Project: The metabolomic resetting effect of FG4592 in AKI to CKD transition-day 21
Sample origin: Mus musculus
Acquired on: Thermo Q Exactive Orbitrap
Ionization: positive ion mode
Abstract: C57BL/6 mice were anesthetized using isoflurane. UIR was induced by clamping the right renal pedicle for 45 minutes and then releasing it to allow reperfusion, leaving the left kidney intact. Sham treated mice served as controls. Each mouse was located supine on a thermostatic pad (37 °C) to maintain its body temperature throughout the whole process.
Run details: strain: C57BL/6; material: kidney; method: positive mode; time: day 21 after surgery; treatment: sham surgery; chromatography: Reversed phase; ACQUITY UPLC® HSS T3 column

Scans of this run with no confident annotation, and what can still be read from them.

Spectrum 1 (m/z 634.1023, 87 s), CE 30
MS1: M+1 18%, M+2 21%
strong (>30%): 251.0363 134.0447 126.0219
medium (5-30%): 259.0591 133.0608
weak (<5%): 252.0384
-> Ranked ion formulas (unconfirmed): C19H30N3O17P2+ (100% of fragment height).

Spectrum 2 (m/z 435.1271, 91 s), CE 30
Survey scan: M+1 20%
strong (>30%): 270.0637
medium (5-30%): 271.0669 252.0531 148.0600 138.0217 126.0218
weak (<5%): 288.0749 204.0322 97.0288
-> Ranked ion formulas (unconfirmed): C15H24N4O9P+ (90% of fragment height). Top candidate: [M+H]+ of C15H23N4O9P. Under C15H24N4O9P+: main product ions: 270.0637 C10H13N3O4P+, 252.0531 C10H11N3O3P+, 148.0600 C5H10NO4+.

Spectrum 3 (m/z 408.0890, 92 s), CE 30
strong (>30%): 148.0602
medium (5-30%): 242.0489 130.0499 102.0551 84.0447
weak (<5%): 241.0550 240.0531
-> Small ions: 130.0499 C5H8NO3+, 102.0551 C4H8NO2+, 84.0447 C4H6NO+. Commonly read as 84.0447 (glutamate or glutamine fragment), though other structures fit.

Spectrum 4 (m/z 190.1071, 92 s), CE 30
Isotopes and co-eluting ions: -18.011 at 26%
strong (>30%): 190.1075 [C8H16NO4+ precursor] 149.0232 128.0706 [C6H10NO2+] 102.0916 [C5H12NO+]
medium (5-30%): 172.0603 150.0265 148.0600 [C5H10NO4+] 145.0605 144.0654 [C6H10NO3+] 134.0446 [C4H8NO4+] 131.0337 [C5H7O4+] 130.0497 [C5H8NO3+] 126.0551 [C6H8NO2+] 118.0863 [C5H12NO2+] 102.0551 [C4H8NO2+] 88.0398 [C3H6NO2+] 86.0605 [C4H8NO+] 84.0447 [C4H6NO+] 76.0398 [C2H6NO2+] 74.0242 [C2H4NO2+] 70.0657 [C4H8N+] 70.0293 [C3H4NO+] 60.0815 [C3H10N+]
weak (<5%): 146.1177 [C7H16NO2+] 145.0965 116.0710 [C5H10NO2+] 108.0447 [C6H6NO+] 74.0719
-> Ion formula C8H16NO4+; adduct and structure open.

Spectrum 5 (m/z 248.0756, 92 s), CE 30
strong (>30%): 230.0652 166.0497 [C8H8NO3+] 145.0605 134.0446 [C4H8NO4+] 122.0601 [C7H8NO+] 98.9844 88.0397 [C3H6NO2+] 70.0293 [C3H4NO+]
medium (5-30%): 230.0992 212.0542 202.0701 194.0453 [C9H8NO4+] 189.0499 185.0560 184.0589 173.0555 173.0211 171.0395 168.0658 [C8H10NO3+] 168.0287 [C7H6NO4+] 133.0606 131.0576 127.0498 116.0708 [C5H10NO2+] 116.0344 [C4H6NO3+] 104.1072 76.0399 [C2H6NO2+] 74.0242 [C2H4NO2+]
-> Likely formula C9H13NO7 ([M+H]+, ion C9H14NO7+).

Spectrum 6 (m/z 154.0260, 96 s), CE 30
strong (>30%): 113.0000 [C3H6KO2+]
medium (5-30%): 136.0481 108.0447 98.9845 [C2H4KO2+]
weak (<5%): 154.0249 [C5H9KNO2+ precursor] 136.0755 136.0389 135.1166 131.9742 126.0549 125.0597 113.9637 111.0443 110.0351 109.1014 108.0811 107.0859 97.0650 95.0860 69.0341 57.0342
-> Likely Proline, O=C(O)C1CCCN1 (C5H9NO2, [M+K]+). This ion alone may not settle the call. The spectrum may be mixed.

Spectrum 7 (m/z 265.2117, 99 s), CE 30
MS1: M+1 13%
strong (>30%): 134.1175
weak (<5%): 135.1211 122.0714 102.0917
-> Ranked ion formulas (unconfirmed): C12H29N2O4+ (74% of fragment height). Under C12H29N2O4+: fragments: 134.1175 C6H16NO2+, 102.0917 C5H12NO+.

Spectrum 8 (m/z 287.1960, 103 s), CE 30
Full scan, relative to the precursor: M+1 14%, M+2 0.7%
strong (>30%): 144.1017 [C7H14NO2+]
medium (5-30%): 145.1052
-> Tentative composition C14H27N2O4+.

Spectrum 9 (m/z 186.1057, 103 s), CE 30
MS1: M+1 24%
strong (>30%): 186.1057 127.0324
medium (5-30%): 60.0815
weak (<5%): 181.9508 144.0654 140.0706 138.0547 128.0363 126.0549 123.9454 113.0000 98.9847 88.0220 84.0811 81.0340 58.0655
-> Mass differences fit C3H9N to 127.0324.

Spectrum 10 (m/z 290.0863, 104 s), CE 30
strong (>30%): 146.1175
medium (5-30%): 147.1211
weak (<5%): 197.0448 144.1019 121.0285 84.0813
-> Ranked ion formulas (unconfirmed): C11H16NO8+ (79% of fragment height). The spectrum may be mixed.

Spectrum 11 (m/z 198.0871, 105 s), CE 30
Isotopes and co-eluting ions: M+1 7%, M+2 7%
strong (>30%): 156.0766 [C6H10N3O2+] 154.1337 152.0817 [C7H10N3O+] 111.1170 110.0715 [C5H8N3+ histidine immonium] 95.0607 [C5H7N2+] 74.0970 69.0705 [C5H9+] 60.0815
medium (5-30%): 198.0874 [C8H12N3O3+ precursor] 181.0973 180.0786 180.0648 179.1066 163.0867 153.1022 152.0699 144.9660 134.0601 100.0760 [C5H10NO+] 84.0812 [C5H10N+] 71.0497 [C4H7O+] 70.0657 [C4H8N+] 55.0550 [C4H7+]
weak (<5%): 121.0758 [C7H9N2+] 96.0640 83.0861 [C6H11+] 72.0813 [C4H10N+]
-> Likely N-Acetylhistidine, CC(=O)NC(Cc1cnc[nH]1)C(=O)O (C8H11N3O3, [M+H]+).
Chance of each structure for C8H11N3O3 [M+H]+: 85% N-Acetylhistidine, CC(=O)NC(Cc1cnc[nH]1)C(=O)O | 15% not listed

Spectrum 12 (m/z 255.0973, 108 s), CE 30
strong (>30%): 123.0554 [C6H7N2O+]
medium (5-30%): 133.0495 [C5H9O4+ (*C1OC(CO)C(O)C1O)] 124.0394 [C6H6NO2+] 110.0715
weak (<5%): 231.9285 228.1016 213.9226 197.0917 [C9H13N2O3+] 182.0965 156.0765 124.0588 85.0290 84.0812 [C5H10N+] 73.0290 [C3H5O2+] 70.0655 69.0706 57.0342
-> Likely Nicotinamide riboside, NC(=O)c1ccc[n+](C2OC(CO)C(O)C2O)c1 (C11H15N2O5, [M]+).
Chance of each structure for C11H15N2O5 [M]+: 89% Nicotinamide riboside, NC(=O)c1ccc[n+](C2OC(CO)C(O)C2O)c1 | 11% not listed

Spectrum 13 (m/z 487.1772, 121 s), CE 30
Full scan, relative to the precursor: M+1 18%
strong (>30%): 112.0506 [C4H6N3O+]
weak (<5%): 310.1753 147.1129 84.0812
-> Tentative composition C18H27N6O10+.
Chance of each structure for C18H26N6O10 [M+H]+: 12% Nc1ccn(C2OC(Cn3cc(COC4OC(CO)C(O)C(O)C4O)nn3)C(O)C2O)c(=O)n1 | 88% not listed

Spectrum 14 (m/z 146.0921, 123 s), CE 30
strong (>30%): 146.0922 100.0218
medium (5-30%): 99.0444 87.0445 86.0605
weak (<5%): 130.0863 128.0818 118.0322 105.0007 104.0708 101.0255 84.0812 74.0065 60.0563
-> Ion formula C5H12N3O2+; adduct and structure open. A better scan would help confirm this. Much of the strong signal is not assigned to this ion. The spectrum may be mixed.

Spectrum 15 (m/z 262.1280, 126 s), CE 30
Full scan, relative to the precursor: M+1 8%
strong (>30%): 216.1227 [C10H18NO4+] 203.0483 130.0862 [C6H12NO2+] 100.0218 84.0812 [C5H10N+] 60.0815 [C3H10N+]
medium (5-30%): 262.1256 244.1173 243.0427 215.1376 198.1122 [C10H16NO3+] 158.0272 118.0864 [C5H12NO2+] 85.0844 85.0288 [C4H5O2+] 72.0814 [C4H10N+]
weak (<5%): 234.1333 196.0969 173.0922 157.0428 143.0580 134.0447 131.0895 130.0499 129.1024 127.0390 [C6H7O3+] 102.0551 [C4H8NO2+] 97.0287 [C5H5O2+]
-> Tentative composition C11H20NO6+. Likely class: Carboxylic acids and derivatives.

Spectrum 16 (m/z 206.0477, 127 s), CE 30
strong (>30%): 149.0232 146.0269 [C5H8NO2S+] 100.0218 [C4H6NS+] 60.0815 [C3H10N+]
medium (5-30%): 147.0306 61.0848 57.0706 [C4H9+]
weak (<5%): 150.0264 148.0225 142.0318 [C6H8NOS+] 123.0439 118.0323 85.0289
-> Tentative composition C7H12NO4S+. The spectrum may be mixed.
Chance of each structure for C7H11NO4S [M+H]+: 29% Dacisteine, CC(=O)NC(CSC(C)=O)C(=O)O | 71% not listed

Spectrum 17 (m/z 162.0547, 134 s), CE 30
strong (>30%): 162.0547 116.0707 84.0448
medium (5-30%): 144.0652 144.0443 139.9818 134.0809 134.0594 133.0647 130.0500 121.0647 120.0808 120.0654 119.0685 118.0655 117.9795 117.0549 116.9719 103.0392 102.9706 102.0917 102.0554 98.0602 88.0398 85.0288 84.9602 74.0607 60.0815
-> Tentative composition C9H8NO2+. The spectrum may be mixed.

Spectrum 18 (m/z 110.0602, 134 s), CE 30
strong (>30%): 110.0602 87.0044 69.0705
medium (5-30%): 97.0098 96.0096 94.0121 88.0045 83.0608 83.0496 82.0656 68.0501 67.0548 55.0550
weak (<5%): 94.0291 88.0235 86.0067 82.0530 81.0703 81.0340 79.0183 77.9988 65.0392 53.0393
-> Tentative composition C6H8NO+. Possibly formed in the source. Much of the strong signal is not assigned to this ion. The spectrum may be mixed.

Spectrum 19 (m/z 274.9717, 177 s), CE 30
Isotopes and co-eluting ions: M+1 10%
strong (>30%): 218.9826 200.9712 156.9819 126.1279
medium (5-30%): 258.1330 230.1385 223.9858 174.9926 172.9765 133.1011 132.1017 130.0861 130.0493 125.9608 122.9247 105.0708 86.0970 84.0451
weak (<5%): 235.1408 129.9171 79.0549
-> Mass differences fit C2H2O3 to 200.9712.
